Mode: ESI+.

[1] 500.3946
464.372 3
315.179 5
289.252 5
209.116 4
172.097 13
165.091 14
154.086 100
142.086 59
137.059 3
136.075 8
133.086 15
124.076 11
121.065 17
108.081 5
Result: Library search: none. Formula: undetermined. By mass alone: 172.097 C8H14NO3+, 154.086 C8H12NO2+, 142.086 C7H12NO2+, 133.086 C6H13O3+, 124.076 C7H10NO+, 121.065 C8H9O+. Retention 389 s.

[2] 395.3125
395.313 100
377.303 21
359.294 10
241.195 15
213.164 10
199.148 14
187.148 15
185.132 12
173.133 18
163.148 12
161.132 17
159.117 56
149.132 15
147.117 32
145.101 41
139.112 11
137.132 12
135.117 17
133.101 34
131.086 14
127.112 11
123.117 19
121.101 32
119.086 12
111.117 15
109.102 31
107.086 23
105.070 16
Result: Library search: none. Formula: undetermined. By mass alone: 173.133 C13H17+, 163.148 C12H19+, 161.132 C12H17+, 159.117 C12H15+, 149.132 C11H17+, 147.117 C11H15+, 145.101 C11H13+, 139.112 C9H15O+, 137.132 C10H17+, 135.117 C10H15+, 133.101 C10H13+, 131.086 C10H11+, 127.112 C8H15O+, 123.117 C9H15+, 121.101 C9H13+, 119.086 C9H11+, 111.117 C8H15+, 109.102 C8H13+, 107.086 C8H11+, 105.070 C8H9+. Retention 391 s.

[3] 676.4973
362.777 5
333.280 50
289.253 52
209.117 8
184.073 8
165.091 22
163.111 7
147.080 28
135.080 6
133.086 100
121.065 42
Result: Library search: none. Formula: undetermined. By mass alone: 135.080 C9H11O+, 133.086 C6H13O3+, 121.065 C8H9O+. Retention 391 s.

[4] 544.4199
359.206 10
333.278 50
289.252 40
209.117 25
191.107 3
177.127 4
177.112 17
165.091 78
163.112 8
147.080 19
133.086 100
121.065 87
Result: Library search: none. Formula: undetermined. By mass alone: 163.112 C11H15O+, 133.086 C6H13O3+, 121.065 C8H9O+. Retention 393 s.

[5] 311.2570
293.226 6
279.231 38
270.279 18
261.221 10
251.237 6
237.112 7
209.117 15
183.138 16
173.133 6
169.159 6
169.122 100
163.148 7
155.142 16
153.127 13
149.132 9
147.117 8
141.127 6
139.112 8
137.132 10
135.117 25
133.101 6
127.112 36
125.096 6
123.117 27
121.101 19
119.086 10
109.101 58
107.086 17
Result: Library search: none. Formula: undetermined. By mass alone: 169.159 C11H21O+, 169.122 C10H17O2+, 163.148 C12H19+, 153.127 C10H17O+, 149.132 C11H17+, 141.127 C9H17O+, 139.112 C9H15O+, 137.132 C10H17+, 135.117 C10H15+, 127.112 C8H15O+, 125.096 C8H13O+, 123.117 C9H15+, 121.101 C9H13+, 109.101 C8H13+, 107.086 C8H11+. Retention 393 s.

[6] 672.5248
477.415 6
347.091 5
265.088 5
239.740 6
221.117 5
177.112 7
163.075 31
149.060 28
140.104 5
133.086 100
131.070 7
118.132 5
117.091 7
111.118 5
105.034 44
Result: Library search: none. Formula: undetermined. By mass alone: 133.086 C6H13O3+, 131.070 C6H11O3+, 117.091 C6H13O2+. Retention 393 s.

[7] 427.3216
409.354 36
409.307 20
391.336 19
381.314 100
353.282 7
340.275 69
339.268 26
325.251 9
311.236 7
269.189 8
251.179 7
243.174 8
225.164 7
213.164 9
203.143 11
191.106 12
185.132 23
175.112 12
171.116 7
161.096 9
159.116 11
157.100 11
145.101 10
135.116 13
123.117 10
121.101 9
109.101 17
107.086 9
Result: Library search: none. Formula: undetermined. By mass alone: 171.116 C13H15+, 159.116 C12H15+, 157.100 C12H13+, 145.101 C11H13+, 135.116 C10H15+, 123.117 C9H15+, 121.101 C9H13+, 109.101 C8H13+, 107.086 C8H11+. Retention 393 s.

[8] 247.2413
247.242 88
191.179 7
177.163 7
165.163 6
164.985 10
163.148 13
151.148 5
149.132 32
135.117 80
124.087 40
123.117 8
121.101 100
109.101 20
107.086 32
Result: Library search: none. Formula: undetermined. By mass alone: 165.163 C12H21+, 163.148 C12H19+, 151.148 C11H19+, 149.132 C11H17+, 135.117 C10H15+, 123.117 C9H15+, 121.101 C9H13+, 109.101 C8H13+, 107.086 C8H11+. Retention 394 s.

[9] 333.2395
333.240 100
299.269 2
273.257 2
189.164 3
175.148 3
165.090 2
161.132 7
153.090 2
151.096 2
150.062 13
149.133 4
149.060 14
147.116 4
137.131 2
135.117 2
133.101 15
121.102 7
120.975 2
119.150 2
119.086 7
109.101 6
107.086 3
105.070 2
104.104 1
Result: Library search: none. Formula: undetermined. By mass alone: 149.133 C11H17+, 135.117 C10H15+, 133.101 C10H13+, 121.102 C9H13+, 119.086 C9H11+, 109.101 C8H13+, 107.086 C8H11+, 105.070 C8H9+. Retention 395 s.

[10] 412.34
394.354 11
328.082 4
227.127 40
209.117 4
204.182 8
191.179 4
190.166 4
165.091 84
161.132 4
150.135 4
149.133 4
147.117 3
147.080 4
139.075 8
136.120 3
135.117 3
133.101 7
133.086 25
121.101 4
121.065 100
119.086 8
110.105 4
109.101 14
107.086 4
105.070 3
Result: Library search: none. Formula: undetermined. By mass alone: 133.101 C10H13+, 133.086 C6H13O3+, 121.065 C8H9O+, 119.086 C9H11+, 109.101 C8H13+. Retention 396 s.

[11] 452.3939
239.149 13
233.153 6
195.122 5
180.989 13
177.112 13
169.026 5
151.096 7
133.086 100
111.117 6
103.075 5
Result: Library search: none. Formula: undetermined. By mass alone: 133.086 C6H13O3+, 111.117 C8H15+. Retention 398 s.

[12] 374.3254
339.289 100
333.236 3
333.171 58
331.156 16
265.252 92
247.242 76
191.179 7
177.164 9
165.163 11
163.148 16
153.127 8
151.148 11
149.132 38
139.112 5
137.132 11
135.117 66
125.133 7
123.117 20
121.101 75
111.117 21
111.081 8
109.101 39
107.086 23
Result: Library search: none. Formula: undetermined. By mass alone: 165.163 C12H21+, 163.148 C12H19+, 151.148 C11H19+, 149.132 C11H17+, 139.112 C9H15O+, 137.132 C10H17+, 135.117 C10H15+, 125.133 C9H17+, 123.117 C9H15+, 121.101 C9H13+, 111.117 C8H15+, 111.081 C7H11O+, 109.101 C8H13+, 107.086 C8H11+. Retention 398 s.

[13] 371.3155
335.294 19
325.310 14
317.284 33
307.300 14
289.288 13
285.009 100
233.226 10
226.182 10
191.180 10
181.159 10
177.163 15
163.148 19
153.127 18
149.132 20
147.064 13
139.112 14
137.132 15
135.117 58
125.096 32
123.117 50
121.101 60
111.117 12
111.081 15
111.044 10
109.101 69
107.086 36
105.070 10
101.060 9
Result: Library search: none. Formula: undetermined. By mass alone: 163.148 C12H19+, 153.127 C10H17O+, 149.132 C11H17+, 139.112 C9H15O+, 137.132 C10H17+, 135.117 C10H15+, 123.117 C9H15+, 121.101 C9H13+, 111.117 C8H15+, 111.081 C7H11O+, 111.044 C6H7O2+, 109.101 C8H13+, 107.086 C8H11+, 105.070 C8H9+, 101.060 C5H9O2+. Retention 399 s.

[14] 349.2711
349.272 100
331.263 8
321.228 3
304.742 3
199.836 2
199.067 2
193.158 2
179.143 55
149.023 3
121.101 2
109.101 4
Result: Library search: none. Formula: undetermined. By mass alone: 109.101 C8H13+. Retention 399 s.

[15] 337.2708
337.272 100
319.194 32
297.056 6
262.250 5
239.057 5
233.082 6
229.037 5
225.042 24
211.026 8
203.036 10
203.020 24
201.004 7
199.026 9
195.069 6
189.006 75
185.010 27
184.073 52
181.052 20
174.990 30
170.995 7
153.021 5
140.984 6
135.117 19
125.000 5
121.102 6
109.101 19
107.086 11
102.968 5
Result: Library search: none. Formula: undetermined. By mass alone: 135.117 C10H15+, 121.102 C9H13+, 109.101 C8H13+, 107.086 C8H11+. Retention 401 s.

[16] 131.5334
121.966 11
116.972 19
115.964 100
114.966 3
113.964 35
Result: Reads as inorganic or metal-containing ion. (p = 0.80). Retention 404 s.

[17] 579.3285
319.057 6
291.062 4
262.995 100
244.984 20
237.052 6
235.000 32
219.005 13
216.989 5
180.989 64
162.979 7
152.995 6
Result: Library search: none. Formula: undetermined. Retention 404 s.

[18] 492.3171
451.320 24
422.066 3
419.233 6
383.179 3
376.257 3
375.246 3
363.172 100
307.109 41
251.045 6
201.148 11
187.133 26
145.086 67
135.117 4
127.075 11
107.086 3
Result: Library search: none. Formula: undetermined. By mass alone: 145.086 C7H13O3+, 127.075 C7H11O2+. Retention 405 s.

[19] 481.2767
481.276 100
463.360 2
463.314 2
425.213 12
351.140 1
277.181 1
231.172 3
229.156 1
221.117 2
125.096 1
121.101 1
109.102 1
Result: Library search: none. Formula: undetermined. By mass alone: 125.096 C8H13O+. Retention 406 s.

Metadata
Organisms in the study include: Homo sapiens, Felis catus
Mass spectrometer: qExactive
Method: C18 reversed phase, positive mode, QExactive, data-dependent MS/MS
Extract: 70% methanol swab extract
Data set: Fermentation Festival Samples GNPS
Tags: Fermentation
MassIVE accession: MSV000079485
